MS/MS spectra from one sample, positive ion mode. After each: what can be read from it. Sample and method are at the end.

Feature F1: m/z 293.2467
79.054:88[C6H7+] 81.070:985[C6H9+] 83.086:86[C6H11+] 93.070:129[C7H9+] 95.086:999[C7H11+] 107.086:125[C8H11+] 109.101:454[C8H13+] 121.101:156[C9H13+] 123.117:272[C9H15+] 131.086:93[C10H11+] 133.101:86[C10H13+] 135.117:129[C10H15+] 137.132:130[C10H17+] 149.133:98[C11H17+] 151.112:86[C10H15O+] 173.133:109 243.210:98[C18H27+] 261.221:104[C18H29O+]
Call: Tentatively the lipid FA 18:3 methyl ester (C19H32O2, [M+H]+). Confidence 0.54. RT = 342 s

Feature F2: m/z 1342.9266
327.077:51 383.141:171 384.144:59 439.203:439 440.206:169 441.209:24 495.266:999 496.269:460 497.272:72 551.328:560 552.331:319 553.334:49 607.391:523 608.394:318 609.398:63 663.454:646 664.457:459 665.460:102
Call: Tentative composition C84H130NO8P2+. This ion alone may not settle the call. Some main peaks are unassigned, so the spectrum may be mixed. RT = 352 s

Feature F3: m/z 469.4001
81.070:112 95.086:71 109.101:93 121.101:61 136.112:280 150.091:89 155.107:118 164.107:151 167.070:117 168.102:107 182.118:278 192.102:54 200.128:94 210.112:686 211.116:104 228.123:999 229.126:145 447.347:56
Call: Low-mass fragments fit 136.112 C9H14N+, 121.101 C9H13+, 109.101 C8H13+, 95.086 C7H11+, 81.070 C6H9+. Ranked ion formulas (unconfirmed): C27H53N2O4+ 0.45. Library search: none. RT = 358 s

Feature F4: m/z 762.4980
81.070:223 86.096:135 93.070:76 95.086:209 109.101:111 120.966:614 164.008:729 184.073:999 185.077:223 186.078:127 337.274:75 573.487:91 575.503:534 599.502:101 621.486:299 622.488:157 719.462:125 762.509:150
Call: Low-mass fragments fit 109.101 C8H13+, 95.086 C7H11+, 93.070 C7H9+, 86.096 C5H12N+, 81.070 C6H9+. Formula: undetermined. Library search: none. RT = 338 s

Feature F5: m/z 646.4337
89.061:72 161.098:61 179.109:66 216.138:145[C14H18NO+] 225.112:161[C12H17O4+] 234.153:91 244.133:100[C15H18NO2+] 257.102:145[C12H17O6+] 262.144:96[C15H20NO3+] 277.220:124 280.154:189 285.133:177 295.232:85[C21H29N+•] 414.268:78 474.283:142[C25H41NNaO6+] 586.407:199[C33H57NNaO6+] 587.424:74 646.429:999[precursor]
Call: Tentative composition C35H61NNaO8+. A better scan would help confirm this. Confidence 0.72. RT = 354 s

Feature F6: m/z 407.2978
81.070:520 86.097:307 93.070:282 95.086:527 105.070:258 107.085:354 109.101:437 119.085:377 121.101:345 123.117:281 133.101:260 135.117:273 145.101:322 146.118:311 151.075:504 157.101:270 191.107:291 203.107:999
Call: Low-mass fragments fit 157.101 C12H13+, 145.101 C11H13+, 135.117 C10H15+, 133.101 C10H13+, 123.117 C9H15+, 121.101 C9H13+, 119.085 C9H11+, 109.101 C8H13+, 107.085 C8H11+, 105.070 C8H9+, 95.086 C7H11+, 93.070 C7H9+, 86.097 C5H12N+, 81.070 C6H9+. Formula: undetermined. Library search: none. RT = 352 s

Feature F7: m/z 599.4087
79.054:177[C6H7+] 81.070:695[C6H9+] 93.070:361[C7H9+] 95.086:628[C7H11+] 105.070:213[C8H9+] 107.086:298[C8H11+] 109.101:330[C8H13+] 119.086:323[C9H11+] 121.101:361[C9H13+] 133.101:251[C10H13+] 145.101:242[C11H13+] 147.080:211[C10H11O+] 157.101:211[C12H13+] 165.091:709[C10H13O2+] 181.122:181[C11H17O2+] 203.143:292[C14H19O+] 221.154:999[C14H21O2+] 599.404:239[precursor]
Call: Tentative composition C40H55O4+. Confidence 0.72. RT = 353 s

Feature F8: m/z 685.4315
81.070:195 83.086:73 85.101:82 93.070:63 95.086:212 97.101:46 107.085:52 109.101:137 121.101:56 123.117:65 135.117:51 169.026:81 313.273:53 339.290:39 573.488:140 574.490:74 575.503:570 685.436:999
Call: Tentative composition C42H63NaO4P+. This ion alone may not settle the call. RT = 353 s

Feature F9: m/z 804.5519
79.055:39 81.070:177[C6H9+] 86.097:460[C5H12N+] 93.070:61[C7H9+] 95.086:163[C7H11+] 107.085:57[C8H11+] 109.101:83[C8H13+] 118.086:53[C5H12NO2+] 121.101:51[C9H13+] 146.982:999[C2H5NaO4P+] 184.074:185 599.503:83 621.485:430 622.488:187 623.508:40 745.479:215[C41H71NaO8P+] 746.482:112[C41H72NaO8P+•] 804.559:181[precursor]
Call: Tentatively the lipid PC 36:4 (C44H80NO8P, [M+Na]+). Confidence 0.59. RT = 341 s

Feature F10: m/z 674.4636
83.049:105[C5H7O+] 107.049:136[C7H7O+ hydroxybenzyl] 149.060:132[C9H9O2+] 163.112:273[C11H15O+] 219.174:127[C15H23O+ (piece *Cc1cc(C(C)(C)C)c(O)c(C(C)(C)C)c1)] 267.122:999[C14H19O5+] 268.126:170 323.185:853[C18H27O5+] 324.189:188 415.175:332 416.178:87 433.186:227[C23H29O8+] 471.238:271 472.241:100 489.248:162[C27H37O8+] 527.300:308 528.303:121 547.471:72
Call: Likely CC(C)(C)c1cc(CCC(=O)OCC(CO)(CO)COC(=O)CCc2cc(C(C)(C)C)c(O)c(C(C)(C)C)c2)cc(C(C)(C)C)c1O (C39H60O8, [M+NH4]+). Class: Benzene and substituted derivatives. Confidence 0.75. RT = 337 s.
Structure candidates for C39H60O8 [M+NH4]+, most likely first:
  CC(C)(C)c1cc(CCC(=O)OCC(CO)(CO)COC(=O)CCc2cc(C(C)(C)C)c(O)c(C(C)(C)C)c2)cc(C(C)(C)C)c1O (75%)
  none of these (25%)

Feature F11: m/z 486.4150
81.070:66[C6H9+] 83.086:42[C6H11+] 93.070:39 95.086:79[C7H11+] 97.101:45[C7H13+] 109.101:54[C8H13+] 198.149:196[C11H20NO2+] 230.175:999[C12H24NO3+] 231.179:152 252.268:53[C17H34N+] 264.268:66[C18H34N+] 270.279:92[C17H36NO+] 282.279:497[C18H36NO+] 283.282:121 300.289:577[C18H38NO2+] 301.292:130 468.405:70[C28H54NO4+] 486.415:874[precursor]
Call: Tentatively the lipid Cer 28:1;O4 (C28H55NO5, [M+H]+). Confidence 0.54. RT = 334 s

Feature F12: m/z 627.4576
81.070:65[C6H9+] 95.086:65[C7H11+] 109.101:48[C8H13+] 121.101:48[C9H13+] 133.101:44[C10H13+] 216.139:130[C14H18NO+] 217.125:43 218.154:41[C14H20NO+] 234.149:135[C14H20NO2+] 244.133:218[C15H18NO2+] 262.144:174[C15H20NO3+] 272.128:58[C16H18NO3+] 280.154:116[C15H22NO4+] 290.138:172[C16H20NO4+] 308.149:999[C16H22NO5+] 309.154:213 326.160:77[C16H24NO6+] 447.348:44[C28H47O4+]
Call: Tentative composition C34H63N2O8+. A better scan would help confirm this. Confidence 0.63. RT = 344 s

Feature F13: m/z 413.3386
81.070:98[C6H9+] 93.070:79[C7H9+] 95.086:101[C7H11+] 109.101:107[C8H13+] 119.086:999[C9H11+] 136.112:259[C9H14N+] 150.060:68 150.093:77 155.107:140[C9H15O2+] 164.107:142[C10H14NO+] 168.102:106[C9H14NO2+] 182.117:285[C10H16NO2+] 200.131:79 210.113:480[C11H16NO3+] 211.119:72 228.123:780[C11H18NO4+] 229.126:90 266.175:162
Call: Tentative composition C23H45N2O4+. Confidence 0.78. RT = 343 s

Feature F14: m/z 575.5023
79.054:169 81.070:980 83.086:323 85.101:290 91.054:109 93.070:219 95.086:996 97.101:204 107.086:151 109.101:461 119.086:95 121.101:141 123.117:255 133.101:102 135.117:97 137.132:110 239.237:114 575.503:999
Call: Ranked ion formulas (unconfirmed): C37H67O4+ 0.69. Assuming C37H67O4+: main product ions: 239.237 C16H31O+, 137.132 C10H17+, 135.117 C10H15+, 133.101 C10H13+, 123.117 C9H15+, 121.101 C9H13+, 119.086 C9H11+, 109.101 C8H13+, 107.086 C8H11+, 97.101 C7H13+, 95.086 C7H11+, 93.070 C7H9+, 91.054 C7H7+, 85.101 C6H13+, 83.086 C6H11+, 81.070 C6H9+, 79.054 C6H7+. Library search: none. RT = 340 s

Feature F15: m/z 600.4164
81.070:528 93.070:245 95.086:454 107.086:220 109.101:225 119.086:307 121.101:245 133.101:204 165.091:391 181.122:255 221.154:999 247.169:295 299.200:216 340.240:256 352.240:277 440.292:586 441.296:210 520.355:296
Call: Low-mass fragments fit 133.101 C10H13+, 121.101 C9H13+, 119.086 C9H11+, 109.101 C8H13+, 107.086 C8H11+, 95.086 C7H11+, 93.070 C7H9+, 81.070 C6H9+. Formula: undetermined. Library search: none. RT = 348 s

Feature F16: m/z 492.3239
251.047:548[C12H12O4P+] 252.050:75 283.263:84 307.109:665[C16H20O4P+] 308.112:138 363.172:999[C20H28O4P+] 364.175:246 365.178:27 419.234:384[C24H36O4P+] 420.238:115 475.297:131[C28H44O4P+] 476.300:49
Call: [M+NH4]+ of C28H43O4P; best candidate, uncertain: bis(2,4-ditert-butylphenyl) hydrogen phosphate, CC(C)(C)c1ccc(OP(=O)(O)Oc2ccc(C(C)(C)C)cc2C(C)(C)C)c(C(C)(C)C)c1. Confidence 0.64. RT = 347 s.
Structure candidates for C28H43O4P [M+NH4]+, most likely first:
  bis(2,4-ditert-butylphenyl) hydrogen phosphate, CC(C)(C)c1ccc(OP(=O)(O)Oc2ccc(C(C)(C)C)cc2C(C)(C)C)c(C(C)(C)C)c1 (64%)
  bis(2,6-ditert-butylphenyl) hydrogen phosphate, CC(C)(C)c1cccc(C(C)(C)C)c1OP(=O)(O)Oc1c(C(C)(C)C)cccc1C(C)(C)C (4%)
  bis(3,5-ditert-butylphenyl) hydrogen phosphate, CC(C)(C)c1cc(OP(=O)(O)Oc2cc(C(C)(C)C)cc(C(C)(C)C)c2)cc(C(C)(C)C)c1 (3%)
  none of these (29%)

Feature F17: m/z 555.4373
81.070:48[C6H9+] 119.085:53[C9H11+] 121.101:65[C9H13+] 145.101:57[C11H13+] 147.117:47[C11H15+] 162.128:50[C11H16N+] 163.112:80[C11H15O+] 181.122:57[C11H17O2+] 190.123:192[C12H16NO+] 208.133:132[C12H18NO2+] 209.120:59 218.118:37 236.128:749[C13H18NO3+] 237.132:97 254.139:999[C13H20NO4+] 255.142:157 366.265:67[C21H36NO4+] 447.347:39
Call: Tentative composition C31H59N2O6+. Confidence 0.57. RT = 357 s

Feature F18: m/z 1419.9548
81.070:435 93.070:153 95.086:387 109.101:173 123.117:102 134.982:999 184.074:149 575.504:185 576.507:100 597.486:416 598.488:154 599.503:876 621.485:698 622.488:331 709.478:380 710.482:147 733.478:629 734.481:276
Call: Low-mass fragments fit 123.117 C9H15+, 109.101 C8H13+, 95.086 C7H11+, 93.070 C7H9+, 81.070 C6H9+. Formula: undetermined. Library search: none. RT = 343 s

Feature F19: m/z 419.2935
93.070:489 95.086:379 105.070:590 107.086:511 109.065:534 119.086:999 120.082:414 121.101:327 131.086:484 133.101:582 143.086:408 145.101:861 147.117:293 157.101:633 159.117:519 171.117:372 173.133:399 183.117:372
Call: Ranked ion formulas (unconfirmed): C29H39O2+ 0.54. Assuming C29H39O2+: assigned ions: 183.117 C14H15+, 173.133 C13H17+, 171.117 C13H15+, 159.117 C12H15+, 157.101 C12H13+, 147.117 C11H15+, 145.101 C11H13+, 143.086 C11H11+, 133.101 C10H13+, 131.086 C10H11+, 121.101 C9H13+, 119.086 C9H11+, 109.065 C7H9O+, 107.086 C8H11+, 105.070 C8H9+, 95.086 C7H11+, 93.070 C7H9+. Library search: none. RT = 354 s

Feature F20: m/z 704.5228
81.070:276[C6H9+] 83.086:107[C6H11+] 85.101:94[C6H13+] 93.070:57[C7H9+] 95.086:299[C7H11+] 97.101:62[C7H13+] 109.101:160[C8H13+] 121.101:48[C9H13+] 123.117:97[C9H15+] 169.026:118[C4H10O5P+] 439.203:89 495.266:170 551.328:105 575.503:999[C37H67O4+] 576.507:504 577.512:103 607.391:106 663.454:69
Call: Likely formula C38H71O8P ([M+NH4]+, ion C38H75NO8P+). Class: Glycerophospholipids. Confidence 0.96. RT = 360 s.
Structure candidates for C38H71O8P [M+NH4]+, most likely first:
  CCCCCC=CCC=CCCCCCCCC(=O)OC(COC(=O)CCCCCCCCCCCCCCC)COP(=O)(O)OC (30%)
  CCCCCC=CCC=CCCCCCCCC(=O)OCC(COP(=O)(O)OC)OC(=O)CCCCCCCCCCCCCCC (in silico) (4%)
  none of these (66%)

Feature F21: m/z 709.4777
79.054:44[C6H7+] 81.070:212[C6H9+] 83.086:60[C6H11+] 85.101:41[C6H13+] 93.070:58[C7H9+] 95.086:214[C7H11+] 107.086:42[C8H11+] 109.101:112[C8H13+] 121.101:46[C9H13+] 123.117:55[C9H15+] 134.982:999[CH5NaO4P+] 453.237:42[C22H39NaO6P+] 575.503:148 576.507:73 597.485:606 598.489:308 599.502:336[C37H68NaO4+] 709.478:220[precursor]
Call: Likely formula C38H71O8P ([M+Na]+, ion C38H71NaO8P+). Confidence 0.94. RT = 339 s.
Structure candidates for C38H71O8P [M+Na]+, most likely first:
  CCCCCC=CCC=CCCCCCCCC(=O)OC(COC(=O)CCCCCCCCCCCCCCC)COP(=O)(O)OC (30%)
  CCCC=CCC=CCCCCCCCC(=O)OC(COC(=O)CCCCCCCCCCCCCCCCC)COP(=O)(O)OC (7%)
  none of these (63%)

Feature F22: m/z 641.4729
188.143:38 189.128:64[C13H17O+] 190.159:47[C13H20N+] 207.138:102[C13H19O2+] 216.138:157[C14H18NO+] 217.122:45[C14H17O2+] 234.149:315[C14H20NO2+] 235.133:116[C14H19O3+] 235.153:43 244.133:86[C15H18NO2+] 253.143:76[C14H21O4+] 262.144:180[C15H20NO3+] 280.154:999[C15H22NO4+] 281.161:155[C12H25O7+] 298.164:450[C15H24NO5+] 299.168:82 340.176:47[C17H26NO6+] 410.290:70[C23H40NO5+]
Call: Tentative composition C35H65N2O8+. Confidence 0.67. RT = 353 s

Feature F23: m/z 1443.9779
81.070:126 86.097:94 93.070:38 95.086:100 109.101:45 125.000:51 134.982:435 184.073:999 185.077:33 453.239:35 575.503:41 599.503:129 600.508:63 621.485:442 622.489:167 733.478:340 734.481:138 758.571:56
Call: Low-mass fragments fit 95.086 C7H11+, 86.097 C5H12N+, 81.070 C6H9+. Formula: undetermined. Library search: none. RT = 348 s

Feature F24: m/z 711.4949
79.054:139[C6H7+] 81.070:632[C6H9+] 83.086:119[C6H11+] 93.070:211[C7H9+] 95.086:624[C7H11+] 107.086:142[C8H11+] 109.101:291[C8H13+] 121.101:147[C9H13+] 123.117:145[C9H15+] 133.101:117[C10H13+] 134.982:196 135.117:106[C10H15+] 169.026:170[C4H10O5P+] 263.237:124[C18H31O+] 337.273:118[C21H37O3+] 599.503:999[C39H67O4+] 600.507:522 601.513:126
Call: Tentatively CCCCCC=CCC=CCCCCCCCC(=O)OCC(COP(=O)(O)OC)OC(=O)CCCCCCCC=CCC=CCCCCC or a related isomer (C40H71O8P, [M+H]+). Class: Glycerophospholipids. Confidence 0.56. RT = 336 s.
Structure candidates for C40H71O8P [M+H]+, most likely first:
  CCCCCC=CCC=CCCCCCCCC(=O)OCC(COP(=O)(O)OC)OC(=O)CCCCCCCC=CCC=CCCCCC (56%)
  none of these (44%)

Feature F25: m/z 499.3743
107.049:51[C7H7O+] 121.101:46[C9H13+] 162.128:65[C11H16N+] 163.112:134[C11H15O+] 181.122:83[C11H17O2+] 190.123:269[C12H16NO+] 198.076:47[C9H12NO4+] 208.133:188[C12H18NO2+] 209.117:54[C12H17O3+] 216.087:47[C9H14NO5+] 218.118:96[C13H16NO2+] 236.128:770[C13H18NO3+] 237.131:114 254.139:999[C13H20NO4+] 255.142:173 310.201:181[C17H28NO4+] 335.219:68[C15H31N2O6+] 440.337:55[C25H46NO5+]
Call: Tentative composition C27H51N2O6+. Confidence 0.61. RT = 341 s

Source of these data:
Species: Zea mays
Acquired on: Q-Exactive
Preparation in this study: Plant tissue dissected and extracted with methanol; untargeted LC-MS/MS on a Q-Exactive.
Treatment: untreated control
Material: corn plant tissue
Extract: methanol
Study: Corn-Bacillus Interaction V
Tags: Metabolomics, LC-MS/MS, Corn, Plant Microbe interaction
